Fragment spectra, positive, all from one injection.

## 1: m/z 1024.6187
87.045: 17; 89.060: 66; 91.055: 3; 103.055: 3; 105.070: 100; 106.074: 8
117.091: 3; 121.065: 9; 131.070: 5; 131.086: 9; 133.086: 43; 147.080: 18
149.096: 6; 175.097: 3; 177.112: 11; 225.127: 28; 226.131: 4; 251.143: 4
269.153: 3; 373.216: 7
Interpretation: Low-mass fragments fit 149.096 C10H13O+, 133.086 C6H13O3+, 131.086 C10H11+, 121.065 C8H9O+, 105.070 C8H9+, 89.060 C4H9O2+, 87.045 C4H7O2+. Possible markers: 133.086 (polyethylene glycol unit), 89.060 (polyethylene glycol unit). No formula scored well. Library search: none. tR 5.3 min.

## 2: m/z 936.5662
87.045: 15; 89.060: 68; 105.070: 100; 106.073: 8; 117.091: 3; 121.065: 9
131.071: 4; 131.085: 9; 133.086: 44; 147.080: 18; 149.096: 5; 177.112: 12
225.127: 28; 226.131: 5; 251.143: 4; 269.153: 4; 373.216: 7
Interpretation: Tentative composition C50H82NO15+. tR 5.3 min.
Annotated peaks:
  87.045 = C4H7O2+
  89.060 = C4H9O2+
  105.070 = C8H9+
  121.065 = C8H9O+
  131.071 = C6H11O3+
  131.085 = C10H11+
  133.086 = C6H13O3+
  147.080 = C10H11O+
  149.096 = C10H13O+
  177.112 = C8H17O4+
  225.127 = C16H17O+
  251.143 = C18H19O+
  373.216 = C26H29O2+

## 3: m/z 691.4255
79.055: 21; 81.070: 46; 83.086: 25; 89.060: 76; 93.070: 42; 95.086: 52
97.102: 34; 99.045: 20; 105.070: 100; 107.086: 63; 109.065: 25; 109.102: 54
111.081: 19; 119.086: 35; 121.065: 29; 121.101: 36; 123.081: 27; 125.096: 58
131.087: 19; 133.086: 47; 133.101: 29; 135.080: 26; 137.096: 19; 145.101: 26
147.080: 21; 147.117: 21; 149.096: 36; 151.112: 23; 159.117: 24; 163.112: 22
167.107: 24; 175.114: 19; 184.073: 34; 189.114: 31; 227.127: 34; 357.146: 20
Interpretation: Low-mass fragments fit 163.112 C11H15O+, 159.117 C12H15+, 151.112 C10H15O+, 149.096 C10H13O+, 147.117 C11H15+, 145.101 C11H13+, 137.096 C9H13O+, 133.101 C10H13+, 133.086 C6H13O3+, 121.101 C9H13+, 121.065 C8H9O+, 119.086 C9H11+, 111.081 C7H11O+, 109.102 C8H13+, 109.065 C7H9O+, 107.086 C8H11+, 105.070 C8H9+, 99.045 C5H7O2+, 97.102 C7H13+, 95.086 C7H11+, 93.070 C7H9+, 89.060 C4H9O2+, 83.086 C6H11+, 81.070 C6H9+, 79.055 C6H7+. Possible markers: 133.086 (polyethylene glycol unit), 89.060 (polyethylene glycol unit). No formula scored well. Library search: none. tR 5.2 min.

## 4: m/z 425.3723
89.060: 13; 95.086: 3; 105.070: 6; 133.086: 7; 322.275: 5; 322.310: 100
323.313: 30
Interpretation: [M+H]+ of C25H48N2O3; a weak lead is CCCCCCCCC=CCCCCCCCC(=O)NCCC[N+](C)(C)CC(=O)[O-] or something close to it. tR 5.3 min.
Annotated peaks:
  105.070 = C8H9+
  322.275 = C20H36NO2+
  322.310 = C21H40NO+
Candidates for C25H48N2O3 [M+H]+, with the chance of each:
  CCCCCCCCC=CCCCCCCCC(=O)NCCC[N+](C)(C)CC(=O)[O-] 61%
  not listed 39%

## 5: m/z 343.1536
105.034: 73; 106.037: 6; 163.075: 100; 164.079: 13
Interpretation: [M+H]+ of C20H22O5; best candidate, uncertain: Di(propylene glycol) dibenzoate, CC(COCC(C)OC(=O)c1ccccc1)OC(=O)c1ccccc1. Class: Benzene and substituted derivatives. tR 5.3 min.
Annotated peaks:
  105.034 = C7H5O+
  163.075 = C10H11O2+
Candidates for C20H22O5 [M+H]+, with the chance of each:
  Di(propylene glycol) dibenzoate, CC(COCC(C)OC(=O)c1ccccc1)OC(=O)c1ccccc1 61%
  2-(2-benzoyloxypropoxy)propyl benzoate, CC(COC(=O)c1ccccc1)OCC(C)OC(=O)c1ccccc1 11%
  3-(3-benzoyloxypropoxy)propyl benzoate, O=C(OCCCOCCCOC(=O)c1ccccc1)c1ccccc1 10%
  2-(1-benzoyloxypropan-2-yloxy)propyl benzoate, CC(COC(=O)c1ccccc1)OC(C)COC(=O)c1ccccc1 9%
  not listed 9%

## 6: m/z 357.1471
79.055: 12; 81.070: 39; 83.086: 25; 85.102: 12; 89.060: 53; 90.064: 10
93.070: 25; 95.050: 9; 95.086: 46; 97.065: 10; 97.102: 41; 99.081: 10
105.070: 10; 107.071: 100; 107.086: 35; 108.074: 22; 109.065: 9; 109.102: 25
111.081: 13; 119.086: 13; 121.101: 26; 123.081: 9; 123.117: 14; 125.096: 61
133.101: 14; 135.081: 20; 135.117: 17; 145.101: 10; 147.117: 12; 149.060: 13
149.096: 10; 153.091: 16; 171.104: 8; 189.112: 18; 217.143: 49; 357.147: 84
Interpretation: Low-mass fragments fit 149.096 C10H13O+, 147.117 C11H15+, 145.101 C11H13+, 135.117 C10H15+, 133.101 C10H13+, 123.117 C9H15+, 121.101 C9H13+, 119.086 C9H11+, 111.081 C7H11O+, 109.102 C8H13+, 109.065 C7H9O+, 107.086 C8H11+, 107.071 C4H11O3+, 105.070 C8H9+, 99.081 C6H11O+, 97.102 C7H13+, 97.065 C6H9O+, 95.086 C7H11+, 95.050 C6H7O+, 93.070 C7H9+, 89.060 C4H9O2+, 85.102 C6H13+, 83.086 C6H11+, 81.070 C6H9+, 79.055 C6H7+. Possible markers: 89.060 (polyethylene glycol unit). No formula scored well. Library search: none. tR 5.2 min.

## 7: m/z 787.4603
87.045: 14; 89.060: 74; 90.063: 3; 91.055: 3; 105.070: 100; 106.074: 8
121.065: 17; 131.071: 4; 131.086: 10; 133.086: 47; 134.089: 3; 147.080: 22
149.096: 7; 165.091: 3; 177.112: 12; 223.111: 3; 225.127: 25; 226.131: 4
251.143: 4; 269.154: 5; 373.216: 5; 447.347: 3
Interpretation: Low-mass fragments fit 149.096 C10H13O+, 133.086 C6H13O3+, 131.086 C10H11+, 121.065 C8H9O+, 105.070 C8H9+, 89.060 C4H9O2+, 87.045 C4H7O2+. Possible markers: 133.086 (polyethylene glycol unit), 89.060 (polyethylene glycol unit). No formula scored well. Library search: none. tR 5.3 min.

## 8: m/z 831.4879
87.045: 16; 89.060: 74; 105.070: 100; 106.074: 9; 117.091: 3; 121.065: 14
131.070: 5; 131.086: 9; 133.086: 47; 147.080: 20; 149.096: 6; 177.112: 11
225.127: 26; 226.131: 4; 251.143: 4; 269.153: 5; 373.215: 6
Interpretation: Tentative composition C46H71O13+. This ion alone may not settle the call. tR 5.3 min.
Annotated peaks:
  87.045 = C4H7O2+
  105.070 = C8H9+
  121.065 = C8H9O+
  131.070 = C6H11O3+
  131.086 = C10H11+
  147.080 = C10H11O+
  149.096 = C10H13O+
  225.127 = C16H17O+
  269.153 = C18H21O2+
  373.215 = C26H29O2+

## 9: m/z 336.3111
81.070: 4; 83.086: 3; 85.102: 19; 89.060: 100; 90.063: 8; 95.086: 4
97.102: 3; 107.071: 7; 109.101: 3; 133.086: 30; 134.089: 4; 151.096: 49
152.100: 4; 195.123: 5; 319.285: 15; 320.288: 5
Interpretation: [M+NH4]+ of C18H38O4; a weak lead is Triethylene Glycol Monododecyl Ether, CCCCCCCCCCCCOCCOCCOCCO or something close to it. Class: Organooxygen compounds. tR 5.2 min.
Annotated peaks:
  81.070 = C6H9+
  85.102 = C6H13+
  107.071 = C4H11O3+
  151.096 = C6H15O4+
  319.285 = C18H39O4+ (NH3 lost)
Candidates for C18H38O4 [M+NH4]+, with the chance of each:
  Triethylene Glycol Monododecyl Ether, CCCCCCCCCCCCOCCOCCOCCO 70%
  2-[2-[2-(10-methylundecoxy)ethoxy]ethoxy]ethanol, CC(C)CCCCCCCCCOCCOCCOCCO 6%
  2-[2-[2-(3-methylundecoxy)ethoxy]ethoxy]ethanol, CCCCCCCCC(C)CCOCCOCCOCCO 5%
  2-[2-[2-(9-methylundecoxy)ethoxy]ethoxy]ethanol, CCC(C)CCCCCCCCOCCOCCOCCO 4%
  2-[2-[2-(5-methylundecoxy)ethoxy]ethoxy]ethanol, CCCCCCC(C)CCCCOCCOCCOCCO 3%
  not listed 12%

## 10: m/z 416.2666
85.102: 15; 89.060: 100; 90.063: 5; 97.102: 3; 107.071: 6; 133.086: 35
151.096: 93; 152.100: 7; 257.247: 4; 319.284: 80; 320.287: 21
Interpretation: Likely 2-[2-(2-dodecoxyethoxy)ethoxy]ethyl hydrogen sulfate, CCCCCCCCCCCCOCCOCCOCCOS(=O)(=O)O or a close isomer (C18H38O7S, [M+NH4]+). Class: Organic sulfuric acids and derivatives. tR 5.2 min.
Annotated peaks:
  85.102 = C6H13+
  89.060 = C4H9O2+
  107.071 = C4H11O3+
  133.086 = C6H13O3+
  151.096 = C6H15O4+
  257.247 = C16H33O2+
  319.284 = C18H39O4+ (H3NO3S lost)
Candidates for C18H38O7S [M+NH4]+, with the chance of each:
  2-[2-(2-dodecoxyethoxy)ethoxy]ethyl hydrogen sulfate, CCCCCCCCCCCCOCCOCCOCCOS(=O)(=O)O 70%
  not listed 30%

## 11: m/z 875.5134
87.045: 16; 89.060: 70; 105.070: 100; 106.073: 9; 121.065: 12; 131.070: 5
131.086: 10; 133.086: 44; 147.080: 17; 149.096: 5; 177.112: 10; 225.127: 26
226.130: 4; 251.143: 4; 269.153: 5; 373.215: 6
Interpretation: Tentative composition C48H75O14+. tR 5.3 min.
Annotated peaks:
  87.045 = C4H7O2+
  105.070 = C8H9+
  121.065 = C8H9O+
  131.070 = C6H11O3+
  131.086 = C10H11+
  147.080 = C10H11O+
  149.096 = C10H13O+
  225.127 = C16H17O+
  251.143 = C18H19O+
  269.153 = C18H21O2+
  373.215 = C26H29O2+

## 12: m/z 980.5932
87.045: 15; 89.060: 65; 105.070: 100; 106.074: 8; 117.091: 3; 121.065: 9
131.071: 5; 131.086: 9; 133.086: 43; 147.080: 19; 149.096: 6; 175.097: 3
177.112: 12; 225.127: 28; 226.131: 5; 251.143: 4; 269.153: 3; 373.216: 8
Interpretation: Low-mass fragments fit 149.096 C10H13O+, 133.086 C6H13O3+, 131.086 C10H11+, 121.065 C8H9O+, 105.070 C8H9+, 89.060 C4H9O2+, 87.045 C4H7O2+. Possible markers: 133.086 (polyethylene glycol unit), 89.060 (polyethylene glycol unit). No formula scored well. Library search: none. tR 5.3 min.

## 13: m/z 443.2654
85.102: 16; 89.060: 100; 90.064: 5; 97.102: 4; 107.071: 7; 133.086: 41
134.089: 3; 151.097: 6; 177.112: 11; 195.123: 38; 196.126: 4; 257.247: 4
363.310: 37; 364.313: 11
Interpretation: Likely CCCCCCCCCCCCOCCOCCOCCOCCOS(=O)(=O)O or a close isomer (C20H42O8S, [M+H]+). Class: Organic sulfuric acids and derivatives. tR 5.3 min.
Annotated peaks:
  85.102 = C6H13+
  89.060 = C4H9O2+
  97.102 = C7H13+
  107.071 = C4H11O3+
  133.086 = C6H13O3+
  151.097 = C6H15O4+
  177.112 = C8H17O4+
  195.123 = C8H19O5+
  363.310 = C20H43O5+ (SO3 lost)
Candidates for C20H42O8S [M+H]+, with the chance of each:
  CCCCCCCCCCCCOCCOCCOCCOCCOS(=O)(=O)O 73%
  not listed 27%

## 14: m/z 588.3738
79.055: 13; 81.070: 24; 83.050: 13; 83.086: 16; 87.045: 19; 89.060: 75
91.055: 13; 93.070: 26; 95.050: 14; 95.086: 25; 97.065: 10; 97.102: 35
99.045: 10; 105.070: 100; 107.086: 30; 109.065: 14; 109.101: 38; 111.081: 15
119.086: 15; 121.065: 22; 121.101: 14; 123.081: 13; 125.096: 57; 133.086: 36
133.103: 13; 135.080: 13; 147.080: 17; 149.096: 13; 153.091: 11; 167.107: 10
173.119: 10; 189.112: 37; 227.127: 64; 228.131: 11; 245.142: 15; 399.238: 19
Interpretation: Tentative composition C30H54NO10+. tR 5.2 min.
Annotated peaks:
  79.055 = C6H7+
  81.070 = C6H9+
  83.050 = C5H7O+
  83.086 = C6H11+
  87.045 = C4H7O2+
  89.060 = C4H9O2+
  91.055 = C7H7+
  93.070 = C7H9+
  95.050 = C6H7O+
  95.086 = C7H11+
  97.065 = C6H9O+
  97.102 = C7H13+
  105.070 = C8H9+
  107.086 = C8H11+
  109.065 = C7H9O+
  109.101 = C8H13+
  111.081 = C7H11O+
  119.086 = C9H11+
  121.065 = C8H9O+
  121.101 = C9H13+
  133.086 = C6H13O3+
  147.080 = C10H11O+
  149.096 = C10H13O+
  153.091 = C9H13O2+
  167.107 = C10H15O2+
  173.119 = C12H15N+•
  189.112 = C9H17O4+
  227.127 = C12H19O4+
  245.142 = C15H19NO2+•
  399.238 = C21H35O7+

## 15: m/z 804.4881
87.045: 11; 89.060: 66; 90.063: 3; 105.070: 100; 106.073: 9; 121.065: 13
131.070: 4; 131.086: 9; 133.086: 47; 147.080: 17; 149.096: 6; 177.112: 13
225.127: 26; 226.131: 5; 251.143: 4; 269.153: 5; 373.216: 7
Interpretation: C44H70NO12+; most likely C44H66O12 as [M+NH4]+. No structure assigned. tR 5.3 min.
Annotated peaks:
  87.045 = C4H7O2+
  105.070 = C8H9+
  121.065 = C8H9O+
  131.070 = C6H11O3+
  131.086 = C10H11+
  147.080 = C10H11O+
  149.096 = C10H13O+
  225.127 = C16H17O+
  251.143 = C18H19O+
  269.153 = C18H21O2+
  373.216 = C26H29O2+

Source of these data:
Listed for the study as a whole: Homo sapiens, environmental samples
Instrument: Orbitrap (Q-Exactive)
Preparation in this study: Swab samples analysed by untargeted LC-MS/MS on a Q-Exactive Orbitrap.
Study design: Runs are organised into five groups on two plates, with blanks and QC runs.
This injection: material: swab
